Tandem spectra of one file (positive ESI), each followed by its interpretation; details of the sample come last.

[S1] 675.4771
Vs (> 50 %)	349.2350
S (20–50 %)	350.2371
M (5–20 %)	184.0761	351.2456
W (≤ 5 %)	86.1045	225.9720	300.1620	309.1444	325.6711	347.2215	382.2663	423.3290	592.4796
Ion formula probably C38H68NaO8+. Eluted at 7.2 min.
Peak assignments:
349.2350 C19H34NaO4+

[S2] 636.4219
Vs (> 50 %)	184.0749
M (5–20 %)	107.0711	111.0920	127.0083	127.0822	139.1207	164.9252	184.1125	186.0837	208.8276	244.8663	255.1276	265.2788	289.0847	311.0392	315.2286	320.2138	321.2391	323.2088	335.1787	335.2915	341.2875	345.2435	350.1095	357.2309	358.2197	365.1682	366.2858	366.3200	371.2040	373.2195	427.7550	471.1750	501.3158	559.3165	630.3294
Ion formula probably C32H63NO9P+. This scan alone may not settle the call. Eluted at 7.7 min.
Peak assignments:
501.3158 C23H50O9P+
366.2858 C18H40NO6+
345.2435 C22H33O3+
184.1125 C13H14N+
107.0711 C4H11O3+

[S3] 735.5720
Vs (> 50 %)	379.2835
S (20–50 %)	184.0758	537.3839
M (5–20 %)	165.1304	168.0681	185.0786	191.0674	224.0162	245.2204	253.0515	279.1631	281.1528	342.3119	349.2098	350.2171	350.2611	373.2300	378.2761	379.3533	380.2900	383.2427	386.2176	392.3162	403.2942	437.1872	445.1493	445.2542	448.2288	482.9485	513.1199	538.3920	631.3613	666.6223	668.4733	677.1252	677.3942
Candidate ion formulas, none certain: C39H79N2O10+ (score 0.12, explains 68%). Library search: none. Eluted at 8.6 min.

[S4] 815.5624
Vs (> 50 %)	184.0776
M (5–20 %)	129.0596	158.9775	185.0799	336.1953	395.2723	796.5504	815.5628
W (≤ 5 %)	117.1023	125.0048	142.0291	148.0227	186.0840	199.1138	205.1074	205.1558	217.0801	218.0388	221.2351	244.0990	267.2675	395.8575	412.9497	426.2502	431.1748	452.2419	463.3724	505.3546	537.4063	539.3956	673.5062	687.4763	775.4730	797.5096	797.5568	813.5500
Ion formula probably C44H81NO10P+. What was isolated is the M+1 isotope of that ion. Eluted at 9.5 min.

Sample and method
Sample origin: Mus musculus
Instrument: maXis
Genotype: germ free
Extract: methanol-water (1:1)
Sex: female
Method: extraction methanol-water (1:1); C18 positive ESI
Health: healthy
Study: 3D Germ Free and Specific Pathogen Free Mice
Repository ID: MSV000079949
